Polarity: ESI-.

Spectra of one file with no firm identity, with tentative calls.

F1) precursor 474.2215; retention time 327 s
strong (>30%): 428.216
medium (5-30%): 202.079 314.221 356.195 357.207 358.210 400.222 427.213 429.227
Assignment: Losses from the precursor: CH2O2 to 428.216. The ion is C26H33O8-. The selected precursor is its M+1 isotope peak.

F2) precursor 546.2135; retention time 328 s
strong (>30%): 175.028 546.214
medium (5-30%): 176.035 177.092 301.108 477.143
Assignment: Ranked ion formulas (unconfirmed): C31H32NO8- 0.84. Top candidate: [M-H]- of C31H33NO8.

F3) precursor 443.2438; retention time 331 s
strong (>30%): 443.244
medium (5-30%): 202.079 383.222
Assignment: Losses from the precursor: C2H4O2 to 383.222. Likely formula C24H32O4 ([M+CH3COO]-, ion C26H35O6-). This ion alone may not settle the call.

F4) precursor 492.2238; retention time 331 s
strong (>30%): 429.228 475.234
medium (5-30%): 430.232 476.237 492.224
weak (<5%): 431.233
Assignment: Ion formula probably C25H34NO9-.

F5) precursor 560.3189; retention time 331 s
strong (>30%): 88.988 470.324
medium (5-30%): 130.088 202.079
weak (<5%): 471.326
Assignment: Small ions: 130.088 C6H12NO2-. Ranked ion formulas (unconfirmed): C26H46N3O10- 0.30.

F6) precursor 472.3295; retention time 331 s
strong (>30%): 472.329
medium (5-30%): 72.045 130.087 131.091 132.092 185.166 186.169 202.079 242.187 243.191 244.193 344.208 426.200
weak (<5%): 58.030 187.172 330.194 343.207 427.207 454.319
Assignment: Losses from the precursor: H2O to 454.319. Small ions: 130.087 C6H12NO2-, 72.045 C3H6NO-, 58.030 C2H4NO-.

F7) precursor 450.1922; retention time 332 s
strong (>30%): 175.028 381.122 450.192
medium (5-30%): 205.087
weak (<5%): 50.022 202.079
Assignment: Ion formula probably C26H28NO6-.

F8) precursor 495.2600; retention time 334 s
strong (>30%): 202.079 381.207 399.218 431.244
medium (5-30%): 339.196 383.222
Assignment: Losses from the precursor: CH2O2 + H2O to 431.244. The ion is C26H39O9-. This scan alone may not settle the call.

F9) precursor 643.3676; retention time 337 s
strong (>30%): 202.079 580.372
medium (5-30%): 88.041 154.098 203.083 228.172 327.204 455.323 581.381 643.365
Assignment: Small ions: 154.098 C7H12N3O-, 88.041 C3H6NO2-.

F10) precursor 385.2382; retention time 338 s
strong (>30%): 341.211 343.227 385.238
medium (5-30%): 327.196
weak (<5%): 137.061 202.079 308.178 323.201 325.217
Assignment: Losses from the precursor: C2H2O to 343.227. The ion is C24H33O4-.

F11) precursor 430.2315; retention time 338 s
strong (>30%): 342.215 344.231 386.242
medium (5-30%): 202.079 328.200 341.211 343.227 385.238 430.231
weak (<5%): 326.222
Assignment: Losses from the precursor: CO2 to 386.242, C3H2O3 to 344.231. The ion is C25H33O6-. The selected precursor is its M+1 isotope peak.

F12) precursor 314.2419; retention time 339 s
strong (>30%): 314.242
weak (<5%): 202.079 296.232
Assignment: Losses from the precursor: H2O to 296.232. The ion is C18H33O4-. The selected precursor is its M+1 isotope peak.

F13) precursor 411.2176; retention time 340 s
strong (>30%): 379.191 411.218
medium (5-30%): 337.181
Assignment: Losses from the precursor: CH4O to 379.191. The ion is C25H31O5-. This scan alone may not settle the call.

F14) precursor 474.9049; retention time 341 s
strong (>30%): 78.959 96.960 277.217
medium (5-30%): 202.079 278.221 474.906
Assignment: Reads as inorganic or metal-containing ion. This scan alone may not settle the call.

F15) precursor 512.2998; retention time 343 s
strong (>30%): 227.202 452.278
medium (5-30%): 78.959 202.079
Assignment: Losses from the precursor: C2H4O2 to 452.278. A weak lead: LPC 14:0, C22H46NO7P, [M+HCOO]-.

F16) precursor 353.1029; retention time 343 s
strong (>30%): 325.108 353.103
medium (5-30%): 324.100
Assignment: Losses from the precursor: CO to 325.108. Likely formula C20H18O6 ([M-H]-, ion C20H17O6-).
